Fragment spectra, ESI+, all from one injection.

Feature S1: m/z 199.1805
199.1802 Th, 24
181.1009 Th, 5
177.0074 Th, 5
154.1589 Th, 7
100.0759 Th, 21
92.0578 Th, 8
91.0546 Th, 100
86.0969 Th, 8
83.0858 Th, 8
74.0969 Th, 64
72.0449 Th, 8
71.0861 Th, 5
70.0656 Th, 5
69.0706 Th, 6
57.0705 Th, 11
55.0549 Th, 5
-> Best ion formula, uncertain: C11H23N2O+. This spectrum alone may not be enough to confirm it. RT 4.1 min.
Peak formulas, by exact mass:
199.1802 precursor
154.1589 C10H20N+
100.0759 C5H10NO+
91.0546 C7H7+
86.0969 C5H12N+
83.0858 C6H11+
74.0969 C4H12N+
72.0449 C3H6NO+
71.0861 C5H11+
70.0656 C4H8N+
69.0706 C5H9+
57.0705 C4H9+
55.0549 C4H7+
Possible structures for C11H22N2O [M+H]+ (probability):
3-cyclohexyl-1,1-diethylurea, CCN(CC)C(=O)NC1CCCCC1 0.30
3-(cyclopentylmethyl)-1,1-diethylurea, CCN(CC)C(=O)NCC1CCCC1 0.04
something else 0.66

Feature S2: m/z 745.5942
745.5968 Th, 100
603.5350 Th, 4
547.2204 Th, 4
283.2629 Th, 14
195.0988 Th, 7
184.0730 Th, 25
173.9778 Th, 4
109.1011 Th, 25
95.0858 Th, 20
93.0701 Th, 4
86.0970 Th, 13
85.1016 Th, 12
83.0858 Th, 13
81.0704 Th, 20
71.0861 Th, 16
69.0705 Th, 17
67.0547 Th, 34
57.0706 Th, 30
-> Low-mass fragments fit 109.1011 C8H13+, 95.0858 C7H11+, 93.0701 C7H9+, 86.0970 C5H12N+, 85.1016 C6H13+, 83.0858 C6H11+, 81.0704 C6H9+, 71.0861 C5H11+, 69.0705 C5H9+, 67.0547 C5H7+. No confident formula. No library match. RT 4.1 min.

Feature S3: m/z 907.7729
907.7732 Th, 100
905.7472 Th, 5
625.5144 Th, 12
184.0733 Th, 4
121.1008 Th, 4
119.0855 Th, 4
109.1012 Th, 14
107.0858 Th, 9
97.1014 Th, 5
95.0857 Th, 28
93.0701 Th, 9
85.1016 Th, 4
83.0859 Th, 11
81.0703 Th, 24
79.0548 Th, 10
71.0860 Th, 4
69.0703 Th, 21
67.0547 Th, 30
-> Best ion formula, uncertain: C57H104NaO6+. RT 4.1 min.
Peak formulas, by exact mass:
907.7732 precursor
625.5144 C39H70NaO4+
184.0733 C9H12O4+•
121.1008 C9H13+
119.0855 C9H11+
109.1012 C8H13+
107.0858 C8H11+
97.1014 C7H13+
95.0857 C7H11+
93.0701 C7H9+
85.1016 C6H13+
83.0859 C6H11+
81.0703 C6H9+
79.0548 C6H7+
71.0860 C5H11+
69.0703 C5H9+
67.0547 C5H7+

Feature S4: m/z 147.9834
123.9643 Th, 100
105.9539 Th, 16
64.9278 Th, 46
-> Likely inorganic or metal-containing ion. RT 4.1 min.

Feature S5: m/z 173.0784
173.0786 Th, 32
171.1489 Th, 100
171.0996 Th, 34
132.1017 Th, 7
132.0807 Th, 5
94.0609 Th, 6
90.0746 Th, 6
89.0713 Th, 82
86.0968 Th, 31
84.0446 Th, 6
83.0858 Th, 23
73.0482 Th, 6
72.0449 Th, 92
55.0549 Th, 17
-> No confident formula. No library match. RT 4.2 min.

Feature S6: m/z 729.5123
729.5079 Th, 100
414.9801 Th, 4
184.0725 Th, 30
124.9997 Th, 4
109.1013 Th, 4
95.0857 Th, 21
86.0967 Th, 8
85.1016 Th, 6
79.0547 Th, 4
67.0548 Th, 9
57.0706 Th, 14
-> Low-mass fragments fit 109.1013 C8H13+, 95.0857 C7H11+, 86.0967 C5H12N+, 85.1016 C6H13+, 79.0547 C6H7+, 67.0548 C5H7+. No confident formula. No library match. RT 4.2 min.

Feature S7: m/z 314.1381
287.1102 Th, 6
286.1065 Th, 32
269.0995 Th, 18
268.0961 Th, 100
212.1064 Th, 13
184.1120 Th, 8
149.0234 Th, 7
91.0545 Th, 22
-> Tentatively Coumarin 314, CCOC(=O)c1cc2cc3c4c(c2oc1=O)CCCN4CCC3 (C18H19NO4, [M+H]+). Likely class: Coumarins and derivatives. RT 4.2 min.
Peak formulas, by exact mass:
286.1065 C16H16NO4+
268.0961 C16H14NO3+
212.1064 C14H14NO+
184.1120 C13H14N+
149.0234 C8H5O3+
91.0545 C7H7+
Possible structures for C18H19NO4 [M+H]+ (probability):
Coumarin 314, CCOC(=O)c1cc2cc3c4c(c2oc1=O)CCCN4CCC3 0.62
something else 0.38

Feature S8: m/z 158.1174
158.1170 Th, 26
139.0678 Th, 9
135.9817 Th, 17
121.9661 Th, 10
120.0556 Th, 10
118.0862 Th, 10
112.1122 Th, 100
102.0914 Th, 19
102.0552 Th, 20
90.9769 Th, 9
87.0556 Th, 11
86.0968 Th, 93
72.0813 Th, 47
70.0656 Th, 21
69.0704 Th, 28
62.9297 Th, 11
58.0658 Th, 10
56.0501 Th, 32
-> C8H16NO2+; most likely C8H15NO2 as [M+H]+. No structure assigned. RT 4.2 min.
Peak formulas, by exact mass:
158.1170 precursor
118.0862 C5H12NO2+
112.1122 C7H14N+
102.0914 C5H12NO+
102.0552 C4H8NO2+
86.0968 C5H12N+
72.0813 C4H10N+
70.0656 C4H8N+
69.0704 C5H9+
58.0658 C3H8N+
56.0501 C3H6N+
Possible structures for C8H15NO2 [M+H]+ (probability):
2-(ethenylamino)-4-methylpentanoic acid, C=CNC(CC(C)C)C(=O)O 0.12
2-methyl-4-(2-methylpropyl)-1,3-oxazolidin-5-one, CC(C)CC1NC(C)OC1=O 0.04
something else 0.84

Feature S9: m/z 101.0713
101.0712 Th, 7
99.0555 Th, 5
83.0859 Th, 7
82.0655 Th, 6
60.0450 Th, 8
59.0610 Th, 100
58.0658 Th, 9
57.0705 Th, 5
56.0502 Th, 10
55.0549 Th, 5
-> C4H9N2O+; most likely C4H8N2O as [M+H]+. No structure assigned. RT 4.2 min.
Peak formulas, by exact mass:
101.0712 precursor
60.0450 C2H6NO+
59.0610 C2H7N2+
58.0658 C3H8N+
56.0502 C3H6N+

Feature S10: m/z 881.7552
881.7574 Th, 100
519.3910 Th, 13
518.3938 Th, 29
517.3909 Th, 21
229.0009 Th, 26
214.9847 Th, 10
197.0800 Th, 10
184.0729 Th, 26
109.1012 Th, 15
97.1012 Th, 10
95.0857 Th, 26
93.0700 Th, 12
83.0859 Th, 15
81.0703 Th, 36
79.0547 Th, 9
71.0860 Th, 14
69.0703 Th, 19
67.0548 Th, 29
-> Low-mass fragments fit 109.1012 C8H13+, 97.1012 C7H13+, 95.0857 C7H11+, 93.0700 C7H9+, 83.0859 C6H11+, 81.0703 C6H9+, 79.0547 C6H7+, 71.0860 C5H11+, 69.0703 C5H9+, 67.0548 C5H7+. No confident formula. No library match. RT 4.2 min.

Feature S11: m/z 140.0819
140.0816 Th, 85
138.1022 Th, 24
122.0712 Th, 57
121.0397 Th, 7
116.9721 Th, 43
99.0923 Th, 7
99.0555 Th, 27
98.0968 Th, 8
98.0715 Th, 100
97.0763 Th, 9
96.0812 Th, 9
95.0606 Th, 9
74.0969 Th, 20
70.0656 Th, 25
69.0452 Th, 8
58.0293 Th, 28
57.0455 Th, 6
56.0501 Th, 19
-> C6H10N3O+; most likely C6H9N3O as [M+H]+. No structure assigned. RT 4.2 min.
Peak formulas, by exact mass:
140.0816 precursor
122.0712 C6H8N3+
99.0555 C4H7N2O+
98.0715 C4H8N3+
97.0763 C5H9N2+
95.0606 C5H7N2+
70.0656 C4H8N+
69.0452 C3H5N2+
58.0293 C2H4NO+
57.0455 C2H5N2+
56.0501 C3H6N+

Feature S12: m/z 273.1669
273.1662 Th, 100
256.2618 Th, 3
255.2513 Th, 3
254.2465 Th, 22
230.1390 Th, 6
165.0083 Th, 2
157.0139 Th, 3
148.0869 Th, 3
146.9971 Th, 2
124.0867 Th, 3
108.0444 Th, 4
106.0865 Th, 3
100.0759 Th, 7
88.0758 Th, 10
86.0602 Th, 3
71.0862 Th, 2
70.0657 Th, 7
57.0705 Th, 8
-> Low-mass fragments fit 148.0869 C8H10N3+, 124.0867 C6H10N3+, 108.0444 C6H6NO+, 106.0865 C4H12NO2+, 100.0759 C5H10NO+, 88.0758 C4H10NO+, 86.0602 C4H8NO+, 71.0862 C5H11+, 70.0657 C4H8N+, 57.0705 C4H9+. No confident formula. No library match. RT 4.2 min.

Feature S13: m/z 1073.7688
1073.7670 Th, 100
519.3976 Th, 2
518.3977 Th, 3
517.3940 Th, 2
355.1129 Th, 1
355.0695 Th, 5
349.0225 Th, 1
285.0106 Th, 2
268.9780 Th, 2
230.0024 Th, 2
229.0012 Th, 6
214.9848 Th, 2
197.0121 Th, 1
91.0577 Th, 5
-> Likely siloxane background ion. A better scan would help confirm this. RT 4.2 min.

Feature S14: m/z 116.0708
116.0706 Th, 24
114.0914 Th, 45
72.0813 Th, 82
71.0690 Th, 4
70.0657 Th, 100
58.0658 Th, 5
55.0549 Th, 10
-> Tentatively Proline, O=C(O)C1CCCN1 (C5H9NO2, [M+H]+). Likely class: Carboxylic acids and derivatives. RT 4.3 min.
Peak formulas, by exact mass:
116.0706 precursor
72.0813 C4H10N+
70.0657 C4H8N+
58.0658 C3H8N+
55.0549 C4H7+
Possible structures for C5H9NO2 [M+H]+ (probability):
Proline, O=C(O)C1CCCN1 0.66
2-imino-3-methylbutanoic acid, CC(C)C(=N)C(=O)O 0.04
2-(prop-1-enylamino)acetic acid, CC=CNCC(=O)O 0.03
something else 0.27

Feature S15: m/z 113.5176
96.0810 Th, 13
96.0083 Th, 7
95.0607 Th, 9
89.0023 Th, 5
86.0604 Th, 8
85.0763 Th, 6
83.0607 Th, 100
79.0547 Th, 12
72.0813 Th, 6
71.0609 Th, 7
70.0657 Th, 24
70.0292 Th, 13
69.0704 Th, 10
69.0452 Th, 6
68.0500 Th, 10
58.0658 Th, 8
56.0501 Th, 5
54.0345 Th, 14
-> No confident formula. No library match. RT 4.3 min.

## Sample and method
Instrument: Q Exactive Plus
Run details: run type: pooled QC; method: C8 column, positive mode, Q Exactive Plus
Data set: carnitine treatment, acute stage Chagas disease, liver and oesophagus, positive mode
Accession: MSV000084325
